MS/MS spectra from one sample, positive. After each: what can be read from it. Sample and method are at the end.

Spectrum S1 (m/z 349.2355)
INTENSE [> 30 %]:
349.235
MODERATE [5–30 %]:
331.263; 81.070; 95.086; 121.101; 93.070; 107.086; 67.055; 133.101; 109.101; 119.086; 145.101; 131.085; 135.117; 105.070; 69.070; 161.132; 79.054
C19H34NaO4+; most likely C19H34O4 as [M+Na]+. No structure assigned. (p = 0.72). Retention time: 356 s.
Peaks: 349.235: C19H34NaO4+ precursor; 161.132: C12H17+; 145.101: C11H13+; 135.117: C10H15+; 133.101: C10H13+; 131.085: C10H11+; 119.086: C9H11+; 109.101: C8H13+; 107.086: C8H11+; 105.070: C8H9+; 95.086: C7H11+; 93.070: C7H9+; 81.070: C6H9+; 79.054: C6H7+; 69.070: C5H9+; 67.055: C5H7+

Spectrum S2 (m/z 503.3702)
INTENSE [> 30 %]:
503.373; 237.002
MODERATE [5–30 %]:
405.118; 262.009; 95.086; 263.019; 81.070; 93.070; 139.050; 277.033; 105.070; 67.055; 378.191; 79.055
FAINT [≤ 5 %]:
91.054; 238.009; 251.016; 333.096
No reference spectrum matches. No formula scored well. Small ions: 139.050 C6H7N2O2+, 105.070 C8H9+, 95.086 C7H11+, 93.070 C7H9+, 91.054 C7H7+, 81.070 C6H9+, 79.055 C6H7+, 67.055 C5H7+. Retention time: 358 s.

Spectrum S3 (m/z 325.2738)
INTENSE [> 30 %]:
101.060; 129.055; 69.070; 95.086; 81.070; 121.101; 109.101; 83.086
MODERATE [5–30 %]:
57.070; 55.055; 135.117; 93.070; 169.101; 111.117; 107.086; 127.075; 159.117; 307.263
Ion formula C20H37O3+; adduct and structure open. This scan alone may not settle the call. (p = 0.97). Retention time: 358 s.
Peaks: 307.263: C20H35O2+; 159.117: C12H15+; 135.117: C10H15+; 129.055: C6H9O3+; 127.075: C7H11O2+; 111.117: C8H15+; 109.101: C8H13+; 107.086: C8H11+; 101.060: C5H9O2+; 95.086: C7H11+; 93.070: C7H9+; 83.086: C6H11+; 81.070: C6H9+; 69.070: C5H9+; 57.070: C4H9+; 55.055: C4H7+

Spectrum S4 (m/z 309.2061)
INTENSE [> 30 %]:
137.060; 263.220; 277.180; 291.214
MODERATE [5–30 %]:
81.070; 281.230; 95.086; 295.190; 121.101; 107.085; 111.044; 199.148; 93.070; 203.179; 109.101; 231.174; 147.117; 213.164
C18H29O4+; most likely C18H28O4 as [M+H]+. No structure assigned. (p = 0.74). Retention time: 359 s.
Peaks: 295.190: C17H27O4+; 277.180: C17H25O3+; 231.174: C16H23O+; 213.164: C16H21+; 203.179: C15H23+; 199.148: C15H19+; 147.117: C11H15+; 137.060: C8H9O2+; 111.044: C6H7O2+; 109.101: C8H13+; 107.085: C8H11+; 95.086: C7H11+; 93.070: C7H9+; 81.070: C6H9+

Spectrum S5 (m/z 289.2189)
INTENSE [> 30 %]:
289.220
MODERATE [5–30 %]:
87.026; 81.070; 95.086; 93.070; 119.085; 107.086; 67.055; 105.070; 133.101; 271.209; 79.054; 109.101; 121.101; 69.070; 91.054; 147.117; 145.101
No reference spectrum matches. Candidate ion formulas, none certain: C16H33O2S+, score 0.20. Neutral losses: H2O to 271.209. Small ions: 81.070 C6H9+, 79.054 C6H7+, 69.070 C5H9+, 67.055 C5H7+. Retention time: 360 s.

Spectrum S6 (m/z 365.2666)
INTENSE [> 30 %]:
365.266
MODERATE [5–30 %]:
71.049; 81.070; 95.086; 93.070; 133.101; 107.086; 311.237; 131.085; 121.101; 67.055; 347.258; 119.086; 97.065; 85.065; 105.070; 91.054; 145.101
C20H38NaO4+; most likely C20H38O4 as [M+Na]+. No structure assigned. This scan alone may not settle the call. (p = 0.78). Retention time: 361 s.
Peaks: 365.266: C20H38NaO4+ precursor; 145.101: C11H13+; 133.101: C10H13+; 131.085: C10H11+; 119.086: C9H11+; 107.086: C8H11+; 105.070: C8H9+; 97.065: C6H9O+; 95.086: C7H11+; 93.070: C7H9+; 91.054: C7H7+; 85.065: C5H9O+; 81.070: C6H9+; 71.049: C4H7O+; 67.055: C5H7+
Possible structures for C20H38O4 [M+Na]+ (probability): 12-acetyloxyoctadecanoic acid, CCCCCCC(CCCCCCCCCCC(=O)O)OC(C)=O 0.10; 9-acetyloxyoctadecanoic acid, CCCCCCCCCC(CCCCCCCC(=O)O)OC(C)=O 0.06; 8-acetyloxyoctadecanoic acid, CCCCCCCCCCC(CCCCCCC(=O)O)OC(C)=O 0.04; 10-acetyloxyoctadecanoic acid, CCCCCCCCC(CCCCCCCCC(=O)O)OC(C)=O 0.03; something else 0.77

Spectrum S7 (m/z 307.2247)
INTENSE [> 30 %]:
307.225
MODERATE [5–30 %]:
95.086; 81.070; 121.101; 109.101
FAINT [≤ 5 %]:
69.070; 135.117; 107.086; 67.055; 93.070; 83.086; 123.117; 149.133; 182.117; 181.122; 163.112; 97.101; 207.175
Tentative composition C17H32NaO3+. (p = 0.55). Retention time: 361 s.
Peaks: 307.225: C17H32NaO3+ precursor; 207.175: C14H23O+; 181.122: C11H17O2+; 163.112: C11H15O+; 149.133: C11H17+; 135.117: C10H15+; 123.117: C9H15+; 109.101: C8H13+; 107.086: C8H11+; 97.101: C7H13+; 95.086: C7H11+; 93.070: C7H9+; 83.086: C6H11+; 81.070: C6H9+; 69.070: C5H9+; 67.055: C5H7+

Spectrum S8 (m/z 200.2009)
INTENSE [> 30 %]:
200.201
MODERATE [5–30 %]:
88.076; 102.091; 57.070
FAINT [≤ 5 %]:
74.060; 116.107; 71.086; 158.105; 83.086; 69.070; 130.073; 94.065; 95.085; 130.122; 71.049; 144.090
Likely Dodecanamide, CCCCCCCCCCCC(N)=O or a close isomer (C12H25NO, [M+H]+). Class: Fatty Acyls. (p = 0.76). Retention time: 362 s.
Peaks: 200.201: C12H26NO+ precursor; 130.122: C7H16NO+; 116.107: C6H14NO+; 102.091: C5H12NO+; 95.085: C7H11+; 88.076: C4H10NO+; 83.086: C6H11+; 74.060: C3H8NO+; 71.086: C5H11+; 71.049: C4H7O+; 69.070: C5H9+; 57.070: C4H9+
Possible structures for C12H25NO [M+H]+ (probability): Dodecanamide, CCCCCCCCCCCC(N)=O 0.76; something else 0.24

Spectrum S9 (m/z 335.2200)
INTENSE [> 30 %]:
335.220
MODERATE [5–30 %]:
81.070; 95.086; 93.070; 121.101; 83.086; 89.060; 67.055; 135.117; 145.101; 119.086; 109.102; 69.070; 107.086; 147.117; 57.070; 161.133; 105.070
Tentative composition C18H32NaO4+. This scan alone may not settle the call. (p = 0.72). Retention time: 364 s.
Peaks: 335.220: C18H32NaO4+ precursor; 161.133: C12H17+; 147.117: C11H15+; 145.101: C11H13+; 135.117: C10H15+; 119.086: C9H11+; 109.102: C8H13+; 107.086: C8H11+; 105.070: C8H9+; 95.086: C7H11+; 93.070: C7H9+; 83.086: C6H11+; 81.070: C6H9+; 69.070: C5H9+; 67.055: C5H7+; 57.070: C4H9+

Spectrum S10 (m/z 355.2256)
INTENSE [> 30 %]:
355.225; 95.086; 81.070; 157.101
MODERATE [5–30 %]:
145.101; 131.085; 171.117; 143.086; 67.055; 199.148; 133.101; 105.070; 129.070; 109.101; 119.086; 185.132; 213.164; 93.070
Tentative composition C21H32NaO3+. (p = 0.76). Retention time: 365 s.
Peaks: 355.225: C21H32NaO3+ precursor; 213.164: C16H21+; 199.148: C15H19+; 185.132: C14H17+; 171.117: C13H15+; 157.101: C12H13+; 145.101: C11H13+; 143.086: C11H11+; 133.101: C10H13+; 131.085: C10H11+; 129.070: C10H9+; 119.086: C9H11+; 109.101: C8H13+; 105.070: C8H9+; 95.086: C7H11+; 93.070: C7H9+; 81.070: C6H9+; 67.055: C5H7+

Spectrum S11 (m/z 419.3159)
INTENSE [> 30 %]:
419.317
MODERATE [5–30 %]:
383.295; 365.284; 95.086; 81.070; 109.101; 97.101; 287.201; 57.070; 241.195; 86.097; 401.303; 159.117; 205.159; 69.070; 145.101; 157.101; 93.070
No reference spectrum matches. No formula scored well. Neutral losses: 2 H2O to 383.295, 3 H2O to 365.284. Small ions: 159.117 C12H15+, 157.101 C12H13+, 145.101 C11H13+, 109.101 C8H13+, 97.101 C7H13+, 95.086 C7H11+, 93.070 C7H9+, 86.097 C5H12N+, 81.070 C6H9+, 69.070 C5H9+, 57.070 C4H9+. Often a marker: 86.097 (leucine or isoleucine immonium); isomers are possible. Retention time: 366 s.

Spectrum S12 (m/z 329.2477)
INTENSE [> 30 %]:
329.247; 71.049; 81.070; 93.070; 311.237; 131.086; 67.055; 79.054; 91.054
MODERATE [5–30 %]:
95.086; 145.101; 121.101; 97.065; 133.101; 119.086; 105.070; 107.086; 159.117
Likely the lipid FA 22:5;O (C22H34O3, [M+H-H2O]+). (p = 0.82). Retention time: 372 s.
Peaks: 329.247: C22H33O2+ precursor; 311.237: C22H31O+; 159.117: C12H15+; 145.101: C11H13+; 133.101: C10H13+; 131.086: C10H11+; 119.086: C9H11+; 107.086: C8H11+; 105.070: C8H9+; 97.065: C6H9O+; 95.086: C7H11+; 93.070: C7H9+; 91.054: C7H7+; 81.070: C6H9+; 79.054: C6H7+; 71.049: C4H7O+; 67.055: C5H7+

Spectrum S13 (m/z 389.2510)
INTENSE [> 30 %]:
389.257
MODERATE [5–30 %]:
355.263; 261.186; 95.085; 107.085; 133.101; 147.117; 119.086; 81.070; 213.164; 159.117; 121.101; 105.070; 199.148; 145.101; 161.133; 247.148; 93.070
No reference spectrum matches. Candidate ion formulas, none certain: C24H37O2S+, score 0.15. Neutral losses: H2S to 355.263. Small ions: 161.133 C12H17+, 159.117 C12H15+, 147.117 C11H15+, 145.101 C11H13+, 133.101 C10H13+, 119.086 C9H11+, 107.085 C8H11+, 105.070 C8H9+, 95.085 C7H11+, 93.070 C7H9+, 81.070 C6H9+. Retention time: 374 s.

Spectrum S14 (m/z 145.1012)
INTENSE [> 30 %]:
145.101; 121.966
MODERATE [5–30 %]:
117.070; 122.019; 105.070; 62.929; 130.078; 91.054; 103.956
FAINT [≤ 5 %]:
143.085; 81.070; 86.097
Ion formula C11H13+; adduct and structure open. This scan alone may not settle the call. Retention time: 374 s.

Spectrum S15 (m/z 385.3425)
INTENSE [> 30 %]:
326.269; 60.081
Tentative composition C22H45N2O3+. (p = 0.86). Retention time: 375 s.
Peaks: 326.269: C19H36NO3+; 60.081: C3H10N+

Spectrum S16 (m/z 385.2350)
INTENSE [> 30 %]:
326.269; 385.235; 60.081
Tentative composition C22H34NaO4+. Another ion of the same compound would help confirm this. Some main peaks are unassigned, so the spectrum may be mixed. Retention time: 375 s.

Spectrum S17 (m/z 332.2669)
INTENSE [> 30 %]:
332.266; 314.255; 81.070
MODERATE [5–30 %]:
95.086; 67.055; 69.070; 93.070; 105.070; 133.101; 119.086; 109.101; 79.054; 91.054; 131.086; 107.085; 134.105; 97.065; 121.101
Tentative composition C22H35O2+. What was isolated is the M+1 isotope of that ion. (p = 0.57). Retention time: 376 s.

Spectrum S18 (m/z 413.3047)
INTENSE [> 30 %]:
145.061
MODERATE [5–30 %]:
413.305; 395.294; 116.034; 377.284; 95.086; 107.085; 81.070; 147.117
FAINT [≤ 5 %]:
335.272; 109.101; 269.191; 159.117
Ion formula C27H41O3+; adduct and structure open. This scan alone may not settle the call. Some main peaks are unassigned, so the spectrum may be mixed. Retention time: 378 s.

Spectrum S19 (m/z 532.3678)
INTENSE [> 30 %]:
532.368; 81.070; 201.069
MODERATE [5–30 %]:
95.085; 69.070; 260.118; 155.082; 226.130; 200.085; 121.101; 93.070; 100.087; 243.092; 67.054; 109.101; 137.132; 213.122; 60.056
C29H50N5O2S+; most likely C29H49N5O2S as [M+H]+. No structure assigned. (p = 0.80). Retention time: 379 s.
Peaks: 532.368: C29H50N5O2S+ precursor; 243.092: C17H11N2+; 226.130: C9H16N5O2+; 201.069: C8H13N2O2S+; 200.085: C8H14N3OS+; 155.082: C7H11N2O2+; 137.132: C10H17+; 109.101: C8H13+; 100.087: C4H10N3+; 95.085: C7H11+; 93.070: C7H9+; 81.070: C6H9+; 69.070: C5H9+; 67.054: C5H7+
Possible structures for C29H49N5O2S [M+H]+ (probability): CC(C)=CCCC(C)=CCCC(C)=CCCC(C)=CCSCC1NC(=O)C(CCCN=C(N)N)NC1=O (in silico) 0.10; something else 0.90

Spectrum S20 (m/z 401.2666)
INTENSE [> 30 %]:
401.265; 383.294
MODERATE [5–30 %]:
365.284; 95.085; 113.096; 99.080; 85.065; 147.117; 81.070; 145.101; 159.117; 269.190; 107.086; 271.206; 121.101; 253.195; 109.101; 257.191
Tentative composition C23H38NaO4+. Another ion of the same compound would help confirm this. (p = 0.87). Retention time: 380 s.
Peaks: 401.265: C23H38NaO4+ precursor; 271.206: C19H27O+; 257.191: C18H25O+; 159.117: C12H15+; 147.117: C11H15+; 145.101: C11H13+; 113.096: C7H13O+; 109.101: C8H13+; 107.086: C8H11+; 99.080: C6H11O+; 95.085: C7H11+; 85.065: C5H9O+; 81.070: C6H9+

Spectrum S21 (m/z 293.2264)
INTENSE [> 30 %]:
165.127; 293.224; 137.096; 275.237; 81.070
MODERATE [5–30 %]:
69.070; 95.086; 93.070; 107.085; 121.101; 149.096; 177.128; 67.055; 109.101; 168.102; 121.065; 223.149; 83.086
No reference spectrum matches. No formula scored well. Small ions: 109.101 C8H13+, 107.085 C8H11+, 95.086 C7H11+, 93.070 C7H9+, 83.086 C6H11+, 81.070 C6H9+, 69.070 C5H9+, 67.055 C5H7+. Retention time: 380 s.

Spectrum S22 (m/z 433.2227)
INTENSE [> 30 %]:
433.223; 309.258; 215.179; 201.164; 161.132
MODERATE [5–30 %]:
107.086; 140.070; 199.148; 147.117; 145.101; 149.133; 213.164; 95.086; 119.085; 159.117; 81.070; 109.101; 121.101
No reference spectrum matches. Candidate ion formulas, none certain: C24H33O7+, score 0.78. If right, neutral C24H32O7, [M+H]+. If C24H33O7+: peaks explained: 215.179 C16H23+, 213.164 C16H21+, 201.164 C15H21+, 199.148 C15H19+, 161.132 C12H17+, 159.117 C12H15+, 149.133 C11H17+, 147.117 C11H15+, 145.101 C11H13+, 119.085 C9H11+, 109.101 C8H13+, 107.086 C8H11+, 95.086 C7H11+, 81.070 C6H9+. Retention time: 381 s.

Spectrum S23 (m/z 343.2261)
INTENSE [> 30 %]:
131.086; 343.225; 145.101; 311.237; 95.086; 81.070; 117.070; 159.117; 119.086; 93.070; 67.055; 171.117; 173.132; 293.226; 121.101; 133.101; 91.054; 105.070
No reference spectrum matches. No formula scored well. Small ions: 173.132 C13H17+, 171.117 C13H15+, 159.117 C12H15+, 145.101 C11H13+, 133.101 C10H13+, 131.086 C10H11+, 119.086 C9H11+, 117.070 C9H9+, 105.070 C8H9+, 95.086 C7H11+, 93.070 C7H9+, 91.054 C7H7+, 81.070 C6H9+, 67.055 C5H7+. Often a marker: 91.054 (benzyl or tropylium); isomers are possible. Retention time: 384 s.

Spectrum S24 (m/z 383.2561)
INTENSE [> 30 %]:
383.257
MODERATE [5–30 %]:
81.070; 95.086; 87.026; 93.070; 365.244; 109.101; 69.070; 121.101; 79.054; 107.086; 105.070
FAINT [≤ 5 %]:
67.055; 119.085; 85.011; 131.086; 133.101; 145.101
Tentative composition C23H36NaO3+. (p = 0.66). Retention time: 385 s.
Peaks: 383.257: C23H36NaO3+ precursor; 365.244: C23H34NaO2+; 145.101: C11H13+; 133.101: C10H13+; 131.086: C10H11+; 119.085: C9H11+; 109.101: C8H13+; 107.086: C8H11+; 105.070: C8H9+; 95.086: C7H11+; 93.070: C7H9+; 81.070: C6H9+; 79.054: C6H7+; 69.070: C5H9+; 67.055: C5H7+
Possible structures for C23H36O3 [M+Na]+ (probability): Drostanolone propionate, CCC(=O)OC1CCC2C3CCC4CC(=O)C(C)CC4(C)C3CCC12C 0.12; something else 0.88

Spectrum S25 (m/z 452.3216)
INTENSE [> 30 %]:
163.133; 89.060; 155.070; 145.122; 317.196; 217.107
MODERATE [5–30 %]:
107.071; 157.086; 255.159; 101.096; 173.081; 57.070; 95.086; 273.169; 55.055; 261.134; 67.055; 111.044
Likely Bis[2-(2-butoxyethoxy)ethyl] hexandioate, CCCCOCCOCCOC(=O)CCCCC(=O)OCCOCCOCCCC (C22H42O8, [M+NH4]+). (p = 0.70). Retention time: 387 s.
Peaks: 217.107: C10H17O5+; 173.081: C8H13O4+; 163.133: C8H19O3+; 157.086: C8H13O3+; 155.070: C8H11O3+; 145.122: C8H17O2+; 111.044: C6H7O2+; 107.071: C4H11O3+; 101.096: C6H13O+; 95.086: C7H11+; 89.060: C4H9O2+; 67.055: C5H7+; 57.070: C4H9+; 55.055: C4H7+
Possible structures for C22H42O8 [M+NH4]+ (probability): Bis[2-(2-butoxyethoxy)ethyl] hexandioate, CCCCOCCOCCOC(=O)CCCCC(=O)OCCOCCOCCCC 0.70; bis[2-(2-butoxyethoxy)ethyl] 2-propylpropanedioate, CCCCOCCOCCOC(=O)C(CCC)C(=O)OCCOCCOCCCC 0.03; something else 0.27

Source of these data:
Source given for the study: environmental samples
Mass spectrometer: Q Exactive
Sample: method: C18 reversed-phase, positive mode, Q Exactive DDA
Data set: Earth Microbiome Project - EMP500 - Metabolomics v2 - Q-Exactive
